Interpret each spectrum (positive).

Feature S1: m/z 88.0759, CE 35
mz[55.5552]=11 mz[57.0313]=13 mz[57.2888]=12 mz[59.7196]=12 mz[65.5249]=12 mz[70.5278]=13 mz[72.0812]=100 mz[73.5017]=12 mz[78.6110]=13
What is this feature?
Ion formula probably C4H10NO+. RT 10.1 min.

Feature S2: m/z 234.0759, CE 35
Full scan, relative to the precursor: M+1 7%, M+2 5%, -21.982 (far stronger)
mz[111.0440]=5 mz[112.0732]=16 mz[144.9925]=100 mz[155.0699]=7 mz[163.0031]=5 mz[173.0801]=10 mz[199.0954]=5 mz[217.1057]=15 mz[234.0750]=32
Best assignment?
Tentatively C[N+](C)(CCO)CCCS(=O)(=O)[O-] (C7H17NO4S, [M+Na]+). RT 10.3 min.
Chance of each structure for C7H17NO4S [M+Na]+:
C[N+](C)(CCO)CCCS(=O)(=O)[O-] 0.58
other 0.42
Assigned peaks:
234.0750 = C7H17NNaO4S+ precursor
163.0031 = C3H8NaO4S+ (loss of C4H9N)
144.9925 = C3H6NaO3S+ (loss of C4H11NO)
112.0732 = C4H11NNaO+
111.0440 = C6H7O2+

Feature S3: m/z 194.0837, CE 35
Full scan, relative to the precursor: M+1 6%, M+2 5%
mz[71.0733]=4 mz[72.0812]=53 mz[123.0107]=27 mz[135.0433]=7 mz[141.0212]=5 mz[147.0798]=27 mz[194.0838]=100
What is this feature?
Ion formula probably C7H16NO3S+. RT 10.2 min.
Assigned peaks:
194.0838 = C7H16NO3S+ precursor
123.0107 = C3H7O3S+ (loss of C4H9N)
72.0812 = C4H10N+

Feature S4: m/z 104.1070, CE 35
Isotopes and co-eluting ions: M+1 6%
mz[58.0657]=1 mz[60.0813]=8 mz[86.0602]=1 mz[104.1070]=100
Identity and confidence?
Likely Choline, C[N+](C)(C)CCO (C5H14NO, [M]+). RT 10.2 min.
Chance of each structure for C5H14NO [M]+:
Choline, C[N+](C)(C)CCO 0.89
other 0.11
Assigned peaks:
104.1070 = C5H14NO+ precursor
60.0813 = C3H10N+ protonated trimethylamine
58.0657 = C3H8N+ dimethyliminium

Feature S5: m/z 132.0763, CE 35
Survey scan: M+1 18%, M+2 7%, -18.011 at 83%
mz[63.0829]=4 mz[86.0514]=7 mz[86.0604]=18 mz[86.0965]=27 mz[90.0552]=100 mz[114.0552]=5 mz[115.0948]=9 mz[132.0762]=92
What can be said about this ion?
Fragments with one fitting formula: 90.0552 C3H8NO2+, 86.0604 C4H8NO+. RT 10.2 min.

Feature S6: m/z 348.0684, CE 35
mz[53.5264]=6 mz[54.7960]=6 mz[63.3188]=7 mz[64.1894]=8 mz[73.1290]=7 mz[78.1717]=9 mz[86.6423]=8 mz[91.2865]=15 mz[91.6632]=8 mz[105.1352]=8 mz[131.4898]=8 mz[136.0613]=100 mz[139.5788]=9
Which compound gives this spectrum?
The ion is C10H15N5O7P+. This scan alone may not settle the call. RT 10.2 min.
Chance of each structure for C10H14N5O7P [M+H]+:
2'-Adenylic acid, Nc1ncnc2c1ncn2C1OC(CO)C(O)C1OP(=O)(O)O 0.21
3'-AMP, Nc1ncnc2c1ncn2C1OC(CO)C(OP(=O)(O)O)C1O 0.03
adenosine 5'-monophosphate, Nc1ncnc2c1ncn2C1OC(COP(=O)(O)O)C(O)C1O 0.03
other 0.73
Assigned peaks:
136.0613 = C5H6N5+

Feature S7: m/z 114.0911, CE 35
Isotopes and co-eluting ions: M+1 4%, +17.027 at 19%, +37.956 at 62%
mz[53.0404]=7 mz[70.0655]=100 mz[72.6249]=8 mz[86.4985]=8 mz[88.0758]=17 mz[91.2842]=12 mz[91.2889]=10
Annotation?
Likely formula C6H11NO ([M+H]+, ion C6H12NO+). RT 10.4 min.
Chance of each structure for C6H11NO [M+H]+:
2,4,5-trimethyl-2,5-dihydro-1,3-oxazole, CC1=NC(C)OC1C 0.14
other 0.86
Assigned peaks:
88.0758 = C4H10NO+ (loss of C2H2)
70.0655 = C4H8N+ (loss of C2H4O)

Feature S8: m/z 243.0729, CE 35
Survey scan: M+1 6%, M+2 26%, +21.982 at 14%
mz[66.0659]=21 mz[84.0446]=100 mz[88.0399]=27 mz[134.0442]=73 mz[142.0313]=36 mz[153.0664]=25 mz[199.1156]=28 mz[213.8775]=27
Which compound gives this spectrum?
Fragments with one fitting formula: 88.0399 C3H6NO2+, 84.0446 C4H6NO+. Commonly read as 84.0446 (glutamate or glutamine fragment), though other structures fit. RT 10.3 min.

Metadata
Species: Mus musculus
Acquired on: Thermo Q Exactive Orbitrap
Health: diabetic pregnancy (hyperglycemic)
Material: fetal brain
Genotype: Akita diabetic dam
Treatment: 13C-glucose infusion of dam for 3 hours
Time: embryonic day 18
Sample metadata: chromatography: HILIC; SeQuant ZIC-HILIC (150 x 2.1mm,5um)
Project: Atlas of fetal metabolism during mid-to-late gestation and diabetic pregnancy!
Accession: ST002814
